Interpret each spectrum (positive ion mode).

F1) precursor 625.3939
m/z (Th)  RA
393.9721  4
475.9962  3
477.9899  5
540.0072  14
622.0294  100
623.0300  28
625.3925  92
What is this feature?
Composition C32H58NaO10+; not identified further. This ion alone may not settle the call. Some main peaks are unassigned, so the spectrum may be mixed. Elutes at 658 s.

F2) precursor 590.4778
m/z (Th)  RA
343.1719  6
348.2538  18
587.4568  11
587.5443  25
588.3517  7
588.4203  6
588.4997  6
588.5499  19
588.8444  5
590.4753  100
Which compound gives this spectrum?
Best ion formula, uncertain: C34H65NNaO5+. This scan alone may not settle the call. Elutes at 625 s.

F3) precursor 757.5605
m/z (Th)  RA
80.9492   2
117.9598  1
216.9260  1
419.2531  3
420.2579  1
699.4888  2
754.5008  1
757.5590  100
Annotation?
Best ion formula, uncertain: C44H78NaO8+. This ion alone may not settle the call. Elutes at 630 s.

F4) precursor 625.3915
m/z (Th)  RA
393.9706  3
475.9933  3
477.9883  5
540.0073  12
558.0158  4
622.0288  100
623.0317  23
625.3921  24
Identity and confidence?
Best ion formula, uncertain: C32H58NaO10+. This ion alone may not settle the call. Some main peaks are unassigned, so the spectrum may be mixed. Elutes at 621 s.

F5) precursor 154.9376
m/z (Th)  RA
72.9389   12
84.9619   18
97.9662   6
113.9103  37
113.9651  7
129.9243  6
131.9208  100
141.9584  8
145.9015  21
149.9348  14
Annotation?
Likely inorganic or metal-containing ion. (p = 0.80). Elutes at 739 s.

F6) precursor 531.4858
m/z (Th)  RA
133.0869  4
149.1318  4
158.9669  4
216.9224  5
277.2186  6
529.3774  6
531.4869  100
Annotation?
Best ion formula, uncertain: C32H64N2NaO2+. This ion alone may not settle the call. Elutes at 632 s.

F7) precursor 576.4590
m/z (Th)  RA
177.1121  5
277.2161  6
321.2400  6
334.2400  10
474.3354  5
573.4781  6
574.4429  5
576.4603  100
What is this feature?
Tentatively NAGly 15:0/16:0, CCCCCCCCCCCCCCC(=O)OC(CCCCCCCC)CCCCCCC(=O)NCC(=O)O or a related isomer (C33H63NO5, [M+Na]+). This scan alone may not settle the call. (p = 0.62). Elutes at 615 s.
Ranked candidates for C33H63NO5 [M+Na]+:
- 0.32 NAGly 15:0/16:0, CCCCCCCCCCCCCCC(=O)OC(CCCCCCCC)CCCCCCC(=O)NCC(=O)O
- 0.11 Topostin B-553, CCCCCCCCCCCCCC(CC(=O)NCC(=O)O)OC(=O)CCCCCCCCCCCC(C)C
- 0.07 CC(C)CCCCCCCCCCCC(=O)OC(CCCCCCCCCCC(C)C)CC(=O)NCC(=O)O
- 0.50 not listed
Peak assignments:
- 321.2400 C18H34NaO3+
- 334.2400 C18H33NNaO3+
- 576.4603 C33H63NNaO5+ (precursor)

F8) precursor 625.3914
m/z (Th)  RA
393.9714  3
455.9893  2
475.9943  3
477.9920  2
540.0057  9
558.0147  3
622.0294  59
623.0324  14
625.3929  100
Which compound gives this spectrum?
Best ion formula, uncertain: C32H58NaO10+. This ion alone may not settle the call. Elutes at 688 s.

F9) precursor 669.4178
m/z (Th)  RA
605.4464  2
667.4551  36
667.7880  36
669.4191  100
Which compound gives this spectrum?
Best ion formula, uncertain: C34H62NaO11+. This ion alone may not settle the call. Elutes at 629 s.

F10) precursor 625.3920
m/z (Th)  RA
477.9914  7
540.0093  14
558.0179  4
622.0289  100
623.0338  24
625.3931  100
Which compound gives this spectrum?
Composition C32H58NaO10+; not identified further. This ion alone may not settle the call. Some main peaks are unassigned, so the spectrum may be mixed. Elutes at 720 s.

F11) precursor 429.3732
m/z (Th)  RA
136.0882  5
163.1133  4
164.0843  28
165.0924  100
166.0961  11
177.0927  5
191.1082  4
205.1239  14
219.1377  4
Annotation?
Likely formula C29H48O2 ([M+H]+, ion C29H49O2+). Class: Prenol lipids. (p = 0.73). Elutes at 620 s.
Ranked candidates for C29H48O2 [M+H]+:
- 0.30 C=C(C)CCCC(C)CCCC(C)CCCC1(C)CCc2c(C)c(O)c(C)c(C)c2O1
- 0.03 C=C(C)C(CCC(C)CCCC(C)C)CCC1(C)CCc2c(C)c(O)c(C)c(C)c2O1
- 0.67 not listed
Peak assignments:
- 165.0924 C10H13O2+
- 177.0927 C11H13O2+
- 205.1239 C13H17O2+
- 219.1377 C14H19O2+

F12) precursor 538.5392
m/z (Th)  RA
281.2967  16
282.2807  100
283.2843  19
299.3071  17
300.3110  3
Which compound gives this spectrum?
Tentatively N-[2-(hexadecanoylamino)ethyl]hexadecanamide, CCCCCCCCCCCCCCCC(=O)NCCNC(=O)CCCCCCCCCCCCCCC or a related isomer (C34H68N2O2, [M+H]+). What was isolated is the M+1 isotope of that ion. (p = 0.51). Elutes at 680 s.

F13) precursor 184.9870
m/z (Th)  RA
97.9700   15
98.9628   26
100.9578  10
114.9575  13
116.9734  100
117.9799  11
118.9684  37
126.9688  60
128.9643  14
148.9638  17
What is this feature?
Likely inorganic or metal-containing ion. (p = 0.80). Elutes at 734 s.

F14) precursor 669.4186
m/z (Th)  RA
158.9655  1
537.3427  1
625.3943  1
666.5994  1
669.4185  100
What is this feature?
Composition C34H62NaO11+; not identified further. Class: Benzene and substituted derivatives. This ion alone may not settle the call. (p = 0.91). Elutes at 717 s.
Peak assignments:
- 537.3427 C28H50NaO8+
- 669.4185 C34H62NaO11+ (precursor)

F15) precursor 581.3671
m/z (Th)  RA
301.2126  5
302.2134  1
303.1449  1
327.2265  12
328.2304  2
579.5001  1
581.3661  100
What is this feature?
Best ion formula, uncertain: C30H54NaO9+. This ion alone may not settle the call. Elutes at 681 s.

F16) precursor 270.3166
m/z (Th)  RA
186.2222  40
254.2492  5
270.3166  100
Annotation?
Composition C18H40N+; not identified further. (p = 1.00). Elutes at 644 s.
Peak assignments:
- 186.2222 C12H28N+ loss of C6H12
- 270.3166 C18H40N+ (precursor)

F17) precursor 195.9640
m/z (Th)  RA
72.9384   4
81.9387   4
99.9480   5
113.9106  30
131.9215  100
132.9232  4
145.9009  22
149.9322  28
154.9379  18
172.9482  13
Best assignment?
Likely inorganic or metal-containing ion. (p = 0.80). Elutes at 740 s.

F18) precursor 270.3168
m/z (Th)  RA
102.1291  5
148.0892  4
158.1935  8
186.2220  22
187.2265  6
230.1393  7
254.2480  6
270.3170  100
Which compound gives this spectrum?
Composition C18H40N+; not identified further. This scan alone may not settle the call. Elutes at 728 s.

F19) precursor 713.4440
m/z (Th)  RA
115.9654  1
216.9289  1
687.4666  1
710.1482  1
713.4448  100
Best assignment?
Best ion formula, uncertain: C36H66NaO12+. This ion alone may not settle the call. Elutes at 635 s.

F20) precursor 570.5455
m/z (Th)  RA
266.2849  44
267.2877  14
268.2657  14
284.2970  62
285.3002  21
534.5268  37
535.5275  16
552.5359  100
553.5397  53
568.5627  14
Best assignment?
A weak lead: Cer 35:0;O3, C35H71NO4, [M+H]+. (p = 0.51). Elutes at 621 s.
Peak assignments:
- 266.2849 C18H36N+
- 268.2657 C17H34NO+
- 284.2970 C18H38NO+
- 534.5268 C35H68NO2+ loss of 2 H2O
- 552.5359 C35H70NO3+ loss of H2O

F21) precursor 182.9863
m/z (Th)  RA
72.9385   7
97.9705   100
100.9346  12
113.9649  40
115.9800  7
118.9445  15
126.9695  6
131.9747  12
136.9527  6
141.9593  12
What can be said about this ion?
Likely inorganic or metal-containing ion. (p = 0.80). Elutes at 742 s.

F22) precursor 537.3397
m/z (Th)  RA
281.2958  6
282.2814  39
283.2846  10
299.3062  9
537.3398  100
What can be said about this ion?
Best ion formula, uncertain: C28H50NaO8+. This ion alone may not settle the call. Elutes at 687 s.

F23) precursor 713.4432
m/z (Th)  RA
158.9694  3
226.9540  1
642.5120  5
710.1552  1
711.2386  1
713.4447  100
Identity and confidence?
Best ion formula, uncertain: C36H66NaO12+. This ion alone may not settle the call. Elutes at 672 s.

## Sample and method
Source: Homo sapiens
Instrument: maXis
Preparation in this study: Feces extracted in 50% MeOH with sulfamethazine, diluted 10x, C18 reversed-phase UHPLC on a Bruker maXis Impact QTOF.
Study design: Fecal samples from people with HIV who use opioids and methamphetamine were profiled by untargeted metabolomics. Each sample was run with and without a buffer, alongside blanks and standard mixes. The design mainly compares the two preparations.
Extract: 50% methanol
Method: C18 RP-UHPLC, Bruker maXis Impact
Clinical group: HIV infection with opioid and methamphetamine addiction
Treatment: with buffer
Material: feces
Dataset: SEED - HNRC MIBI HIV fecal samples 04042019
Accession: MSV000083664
